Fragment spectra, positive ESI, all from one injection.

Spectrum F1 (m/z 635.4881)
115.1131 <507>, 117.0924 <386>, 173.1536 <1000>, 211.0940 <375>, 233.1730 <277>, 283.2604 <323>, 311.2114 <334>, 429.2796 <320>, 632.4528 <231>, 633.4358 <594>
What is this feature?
Ion formula probably C38H67O7+. This scan alone may not settle the call. Some main peaks are unassigned, so the spectrum may be mixed. Retention 522 s.

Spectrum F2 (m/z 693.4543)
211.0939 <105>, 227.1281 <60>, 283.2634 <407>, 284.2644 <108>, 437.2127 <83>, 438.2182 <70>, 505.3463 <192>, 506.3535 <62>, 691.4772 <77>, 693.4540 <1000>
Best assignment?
Ion formula probably C37H66NaO10+. Retention 490 s.
Peak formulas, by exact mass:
- 211.0939: C9H16NaO4+
- 227.1281: C12H19O4+
- 437.2127: C21H34NaO8+
- 693.4540: precursor

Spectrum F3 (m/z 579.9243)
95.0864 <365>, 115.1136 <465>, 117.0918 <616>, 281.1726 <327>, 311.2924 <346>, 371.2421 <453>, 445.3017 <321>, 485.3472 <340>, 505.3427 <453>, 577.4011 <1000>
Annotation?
Small ions: 117.0918 C6H13O2+, 95.0864 C7H11+. No confident formula. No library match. Retention 503 s.

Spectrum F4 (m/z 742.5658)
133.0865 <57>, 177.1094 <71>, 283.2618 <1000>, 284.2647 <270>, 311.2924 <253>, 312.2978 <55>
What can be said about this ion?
Ion formula probably C38H80NO12+. Another ion of the same compound would help confirm this. (p = 0.68). Retention 482 s.

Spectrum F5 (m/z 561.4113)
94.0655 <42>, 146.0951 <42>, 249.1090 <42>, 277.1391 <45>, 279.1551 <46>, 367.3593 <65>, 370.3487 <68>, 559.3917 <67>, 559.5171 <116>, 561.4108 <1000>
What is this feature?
Ion formula probably C32H58NaO6+. Another ion of the same compound would help confirm this. Retention 532 s.

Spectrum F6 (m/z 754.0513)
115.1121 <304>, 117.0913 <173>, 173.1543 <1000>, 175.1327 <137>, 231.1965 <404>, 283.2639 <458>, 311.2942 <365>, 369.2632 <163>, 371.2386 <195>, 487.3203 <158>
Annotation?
Small ions: 173.1543 C10H21O2+, 115.1121 C7H15O+. No confident formula. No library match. Retention 557 s.

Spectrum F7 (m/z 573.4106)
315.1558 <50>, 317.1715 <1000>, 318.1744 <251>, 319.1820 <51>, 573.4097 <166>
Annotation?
Likely formula C33H58O6 ([M+Na]+, ion C33H58NaO6+). (p = 0.88). Retention 517 s.
Peak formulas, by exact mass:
- 315.1558: C17H24NaO4+
- 317.1715: C17H26NaO4+
- 573.4097: precursor

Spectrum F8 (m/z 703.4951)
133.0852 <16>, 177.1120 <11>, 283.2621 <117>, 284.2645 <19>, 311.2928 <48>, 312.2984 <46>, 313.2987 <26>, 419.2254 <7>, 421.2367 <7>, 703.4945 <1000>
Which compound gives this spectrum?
Likely formula C36H72O11 ([M+Na]+, ion C36H72NaO11+). Likely class: Fatty Acyls. Another ion of the same compound would help confirm this. (p = 0.90). Retention 481 s.
Peak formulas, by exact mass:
- 419.2254: C18H36NaO9+
- 703.4945: precursor

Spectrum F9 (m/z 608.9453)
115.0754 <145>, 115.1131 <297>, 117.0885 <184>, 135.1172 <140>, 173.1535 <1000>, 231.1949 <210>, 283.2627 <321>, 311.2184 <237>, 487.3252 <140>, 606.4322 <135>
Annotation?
Small ions: 135.1172 C10H15+. No confident formula. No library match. Retention 509 s.

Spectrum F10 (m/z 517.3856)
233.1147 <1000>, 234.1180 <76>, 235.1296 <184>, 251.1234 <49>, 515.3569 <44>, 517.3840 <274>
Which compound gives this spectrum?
Likely formula C30H54O5 ([M+Na]+, ion C30H54NaO5+). (p = 0.85). Retention 522 s.
Peak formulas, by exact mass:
- 233.1147: C12H18NaO3+
- 235.1296: C12H20NaO3+
- 517.3840: precursor

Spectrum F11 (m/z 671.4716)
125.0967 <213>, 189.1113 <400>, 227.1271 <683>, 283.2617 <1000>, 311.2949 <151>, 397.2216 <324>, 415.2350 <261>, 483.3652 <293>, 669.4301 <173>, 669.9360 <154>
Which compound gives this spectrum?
Ion formula probably C37H67O10+. Retention 490 s.
Peak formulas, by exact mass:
- 125.0967: C8H13O+
- 189.1113: C9H17O4+
- 227.1271: C12H19O4+
- 397.2216: C21H33O7+
- 415.2350: C21H35O8+
- 483.3652: C28H51O6+

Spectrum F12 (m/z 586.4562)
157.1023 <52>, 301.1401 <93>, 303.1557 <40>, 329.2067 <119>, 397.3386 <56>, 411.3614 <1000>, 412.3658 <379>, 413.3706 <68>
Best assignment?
Ion formula probably C37H61O5+. The selected precursor is its M+1 isotope peak. (p = 0.51). Retention 534 s.

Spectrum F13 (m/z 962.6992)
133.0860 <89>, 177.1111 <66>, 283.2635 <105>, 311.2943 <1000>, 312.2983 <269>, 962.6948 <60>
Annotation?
Likely formula C48H96O17 ([M+NH4]+, ion C48H100NO17+). (p = 0.81). Retention 476 s.
Candidates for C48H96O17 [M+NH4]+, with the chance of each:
- CCCCCCCCCCCCCCCCCC(=O)OCCOCCOCCOCCOCCOCCOCCOCCOCCOCCOCCOCCOCCOCCOCCO (in silico): 16%
- other: 84%

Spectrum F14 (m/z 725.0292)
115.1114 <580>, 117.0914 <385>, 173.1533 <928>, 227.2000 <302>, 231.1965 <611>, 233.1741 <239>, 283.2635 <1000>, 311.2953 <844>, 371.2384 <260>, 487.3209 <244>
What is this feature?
Small ions: 117.0914 C6H13O2+. No confident formula. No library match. Retention 547 s.

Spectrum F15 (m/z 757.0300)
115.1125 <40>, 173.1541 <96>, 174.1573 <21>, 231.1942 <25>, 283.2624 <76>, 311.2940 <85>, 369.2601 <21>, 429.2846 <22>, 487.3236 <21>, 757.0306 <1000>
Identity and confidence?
Small ions: 173.1541 C10H21O2+, 115.1125 C7H15O+. No confident formula. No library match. Retention 557 s.

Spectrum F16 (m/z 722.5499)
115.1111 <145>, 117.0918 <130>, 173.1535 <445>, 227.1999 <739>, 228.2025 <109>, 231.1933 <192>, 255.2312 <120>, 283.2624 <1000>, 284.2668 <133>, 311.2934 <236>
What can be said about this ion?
Small ions: 117.0918 C6H13O2+. No confident formula. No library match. Retention 549 s.

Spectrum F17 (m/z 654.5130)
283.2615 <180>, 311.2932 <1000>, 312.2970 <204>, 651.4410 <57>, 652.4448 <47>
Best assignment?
[M+NH4]+ of C34H68O10; probably CCCCCCCCCCCCCCCCCC(=O)OCCOCCOCCOCCOCCOCCOCCOCCO or a near isomer. Likely class: Fatty Acyls. (p = 0.71). Retention 483 s.
Candidates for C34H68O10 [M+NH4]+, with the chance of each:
- CCCCCCCCCCCCCCCCCC(=O)OCCOCCOCCOCCOCCOCCOCCOCCO: 71%
- other: 29%

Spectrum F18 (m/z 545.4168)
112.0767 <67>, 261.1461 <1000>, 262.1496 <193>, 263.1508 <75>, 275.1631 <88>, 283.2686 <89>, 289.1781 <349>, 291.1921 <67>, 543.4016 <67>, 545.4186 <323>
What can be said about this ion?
Likely formula C32H58O5 ([M+Na]+, ion C32H58NaO5+). This scan alone may not settle the call. (p = 0.82). Retention 529 s.
Peak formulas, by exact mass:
- 261.1461: C14H22NaO3+
- 291.1921: C16H28NaO3+
- 545.4186: precursor

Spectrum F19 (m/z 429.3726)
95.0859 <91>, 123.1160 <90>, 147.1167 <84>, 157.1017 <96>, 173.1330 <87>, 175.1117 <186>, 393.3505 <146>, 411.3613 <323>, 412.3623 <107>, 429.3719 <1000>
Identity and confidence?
[M+H]+ of C29H48O2; a weak lead is CCC(CCC(C)C1CCC2C3C(=O)C=C4CC(O)CCC4(C)C3CCC12C)C(C)C or something close to it. (p = 0.51). Retention 509 s.
Candidates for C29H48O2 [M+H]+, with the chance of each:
- CCC(CCC(C)C1CCC2C3C(=O)C=C4CC(O)CCC4(C)C3CCC12C)C(C)C: 35%
- CCC(CCC(C)C1CCC2C3C(C=O)=C4CC(O)CCC4(C)C3CCC12C)C(C)C: 7%
- Stigmastane-3,6-dione, CCC(CCC(C)C1CCC2C3CC(=O)C4CC(=O)CCC4(C)C3CCC12C)C(C)C: 5%
- other: 53%
Peak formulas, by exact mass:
- 95.0859: C7H11+
- 123.1160: C9H15+
- 147.1167: C11H15+
- 157.1017: C12H13+
- 173.1330: C13H17+
- 175.1117: C12H15O+
- 393.3505: C29H45+ loss of 2 H2O
- 411.3613: C29H47O+ loss of H2O
- 429.3719: precursor

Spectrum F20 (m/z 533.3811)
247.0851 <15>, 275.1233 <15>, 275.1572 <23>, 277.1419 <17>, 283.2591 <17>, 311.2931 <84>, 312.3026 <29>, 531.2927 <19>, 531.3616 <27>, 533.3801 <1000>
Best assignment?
Ion formula probably C30H54NaO6+. Another ion of the same compound would help confirm this. Retention 509 s.

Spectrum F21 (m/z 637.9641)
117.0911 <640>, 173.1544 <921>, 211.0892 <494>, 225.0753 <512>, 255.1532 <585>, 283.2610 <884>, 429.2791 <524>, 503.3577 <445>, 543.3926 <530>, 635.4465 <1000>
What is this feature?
Small ions: 173.1544 C10H21O2+. No confident formula. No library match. Retention 517 s.

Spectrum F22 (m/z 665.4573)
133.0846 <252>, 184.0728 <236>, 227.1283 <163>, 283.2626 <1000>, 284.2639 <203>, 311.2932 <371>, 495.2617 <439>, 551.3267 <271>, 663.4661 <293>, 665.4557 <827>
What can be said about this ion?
Ion formula probably C36H66NaO9+. Retention 493 s.
Peak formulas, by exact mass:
- 184.0728: C9H12O4+•
- 227.1283: C12H19O4+
- 665.4557: precursor

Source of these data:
Sample origin: Homo sapiens
Acquired on: maXis
Extract: methanol 100%
Time: lab visit
Material: face skin swab
Clinical group: transplant recipients, chronic illness
Treatment: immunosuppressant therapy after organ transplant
Side: Left
Method: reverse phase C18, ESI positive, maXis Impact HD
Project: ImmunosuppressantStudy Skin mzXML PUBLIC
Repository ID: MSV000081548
